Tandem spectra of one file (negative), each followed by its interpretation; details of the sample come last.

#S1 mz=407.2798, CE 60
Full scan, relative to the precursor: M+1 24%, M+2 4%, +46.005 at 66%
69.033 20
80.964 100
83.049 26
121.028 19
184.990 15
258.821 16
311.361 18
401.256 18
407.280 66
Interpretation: Tentative composition C24H39O5-. A better scan would help confirm this. Much of the strong signal is not assigned to this ion. Retention 5.0 min.

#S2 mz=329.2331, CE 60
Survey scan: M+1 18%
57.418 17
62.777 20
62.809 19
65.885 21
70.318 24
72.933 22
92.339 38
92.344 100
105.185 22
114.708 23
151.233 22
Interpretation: Tentative composition C18H33O5-. A better scan would help confirm this. Much of the strong signal is not assigned to this ion. Retention 5.2 min.

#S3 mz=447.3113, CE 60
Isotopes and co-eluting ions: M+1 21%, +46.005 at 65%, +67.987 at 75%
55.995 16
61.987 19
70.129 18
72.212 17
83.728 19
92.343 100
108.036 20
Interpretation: Tentative composition C27H43O5-. This ion alone may not settle the call. Much of the strong signal is not assigned to this ion. Retention 5.0 min.

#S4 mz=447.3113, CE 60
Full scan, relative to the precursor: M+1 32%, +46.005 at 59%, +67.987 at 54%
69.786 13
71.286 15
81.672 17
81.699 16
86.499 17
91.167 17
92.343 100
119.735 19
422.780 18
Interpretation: Tentative composition C27H43O5-. This ion alone may not settle the call. Much of the strong signal is not assigned to this ion. Retention 5.2 min.

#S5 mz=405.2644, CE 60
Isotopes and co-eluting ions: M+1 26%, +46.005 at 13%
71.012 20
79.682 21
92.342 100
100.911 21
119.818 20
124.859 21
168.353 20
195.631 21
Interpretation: Tentative composition C24H37O5-. Much of the strong signal is not assigned to this ion. Retention 5.1 min.

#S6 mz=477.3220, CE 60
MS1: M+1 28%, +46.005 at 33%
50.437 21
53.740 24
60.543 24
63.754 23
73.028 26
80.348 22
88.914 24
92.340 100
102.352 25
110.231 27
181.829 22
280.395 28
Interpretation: Tentative composition C28H45O6-. Much of the strong signal is not assigned to this ion. Retention 5.0 min.

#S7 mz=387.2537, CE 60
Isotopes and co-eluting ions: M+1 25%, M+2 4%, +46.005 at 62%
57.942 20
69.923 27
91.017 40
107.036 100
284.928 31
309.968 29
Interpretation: Tentative composition C24H35O4-. A better scan would help confirm this. Much of the strong signal is not assigned to this ion. Retention 5.3 min.

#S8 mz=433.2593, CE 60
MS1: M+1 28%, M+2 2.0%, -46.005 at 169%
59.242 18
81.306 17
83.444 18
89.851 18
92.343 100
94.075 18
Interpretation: Tentative composition C25H37O6-. This ion alone may not settle the call. Much of the strong signal is not assigned to this ion. Retention 5.2 min.

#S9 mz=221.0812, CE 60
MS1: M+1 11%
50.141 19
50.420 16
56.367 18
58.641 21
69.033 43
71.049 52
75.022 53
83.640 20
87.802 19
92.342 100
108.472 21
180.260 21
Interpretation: Ion formula C12H13O4-; adduct and structure open. Much of the strong signal is not assigned to this ion. Retention 5.3 min.

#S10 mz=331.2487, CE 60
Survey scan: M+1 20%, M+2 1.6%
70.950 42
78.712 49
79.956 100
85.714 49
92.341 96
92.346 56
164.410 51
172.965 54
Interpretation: Tentative composition C18H35O5-. Much of the strong signal is not assigned to this ion. Retention 5.0 min.

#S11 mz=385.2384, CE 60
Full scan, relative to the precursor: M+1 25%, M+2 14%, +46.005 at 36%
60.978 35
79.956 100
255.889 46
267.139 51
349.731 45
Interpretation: Tentative composition C24H33O4-. Much of the strong signal is not assigned to this ion. Retention 5.1 min.

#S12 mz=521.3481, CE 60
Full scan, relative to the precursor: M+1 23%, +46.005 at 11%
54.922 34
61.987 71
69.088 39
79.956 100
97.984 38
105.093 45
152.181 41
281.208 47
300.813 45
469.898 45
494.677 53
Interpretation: Tentative composition C30H49O7-. This ion alone may not settle the call. Much of the strong signal is not assigned to this ion. Retention 5.0 min.

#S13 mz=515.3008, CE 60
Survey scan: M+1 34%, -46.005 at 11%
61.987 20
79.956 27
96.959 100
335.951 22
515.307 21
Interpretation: Tentative composition C30H43O7-. A better scan would help confirm this. Much of the strong signal is not assigned to this ion. Retention 5.3 min.

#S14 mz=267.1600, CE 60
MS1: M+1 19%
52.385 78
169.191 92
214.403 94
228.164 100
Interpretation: Tentative composition C15H23O4-. A better scan would help confirm this. Much of the strong signal is not assigned to this ion. Retention 5.1 min.

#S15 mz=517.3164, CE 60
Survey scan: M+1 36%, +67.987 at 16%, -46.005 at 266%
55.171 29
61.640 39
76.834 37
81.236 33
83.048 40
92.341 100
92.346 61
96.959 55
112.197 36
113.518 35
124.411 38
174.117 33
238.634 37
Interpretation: Tentative composition C30H45O7-. A better scan would help confirm this. Much of the strong signal is not assigned to this ion. Retention 5.0 min.

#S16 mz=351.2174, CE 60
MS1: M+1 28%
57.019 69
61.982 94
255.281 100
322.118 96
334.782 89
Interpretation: Tentative composition C20H31O5-. Much of the strong signal is not assigned to this ion. Retention 5.0 min.

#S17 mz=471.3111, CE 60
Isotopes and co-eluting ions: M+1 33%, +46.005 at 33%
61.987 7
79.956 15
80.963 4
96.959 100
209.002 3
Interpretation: Tentative composition C29H43O5-. This ion alone may not settle the call. Much of the strong signal is not assigned to this ion. Retention 5.1 min.

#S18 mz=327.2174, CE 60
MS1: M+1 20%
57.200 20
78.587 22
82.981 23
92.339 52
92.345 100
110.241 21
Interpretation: Tentative composition C18H31O5-. A better scan would help confirm this. Much of the strong signal is not assigned to this ion. Retention 5.0 min.

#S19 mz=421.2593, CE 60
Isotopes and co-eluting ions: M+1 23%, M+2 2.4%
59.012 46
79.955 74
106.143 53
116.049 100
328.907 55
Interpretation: Tentative composition C24H37O6-. Much of the strong signal is not assigned to this ion. Retention 5.1 min.

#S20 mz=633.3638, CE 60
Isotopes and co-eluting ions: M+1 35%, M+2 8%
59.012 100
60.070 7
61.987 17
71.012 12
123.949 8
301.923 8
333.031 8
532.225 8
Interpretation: Tentative composition C35H53O10-. Retention 5.0 min.

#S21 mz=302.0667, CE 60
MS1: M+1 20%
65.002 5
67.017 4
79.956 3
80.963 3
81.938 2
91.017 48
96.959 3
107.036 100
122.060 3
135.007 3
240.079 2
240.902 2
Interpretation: Tentative composition C15H12NO6-. Retention 5.3 min.

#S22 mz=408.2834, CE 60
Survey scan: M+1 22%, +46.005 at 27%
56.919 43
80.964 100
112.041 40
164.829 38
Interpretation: Tentative composition C24H39O5-. What was isolated is the M+1 isotope of that ion. Retention 5.2 min.

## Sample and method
Organism or sample type: Rattus norvegicus
Mass spectrometer: Thermo Q Exactive Orbitrap
Material: feces
Treatment: Rhododendron molle extract
Health: CCl4-induced liver fibrosis
Time: 2 weeks
Dose: 0.315 g/kg body weight
Title: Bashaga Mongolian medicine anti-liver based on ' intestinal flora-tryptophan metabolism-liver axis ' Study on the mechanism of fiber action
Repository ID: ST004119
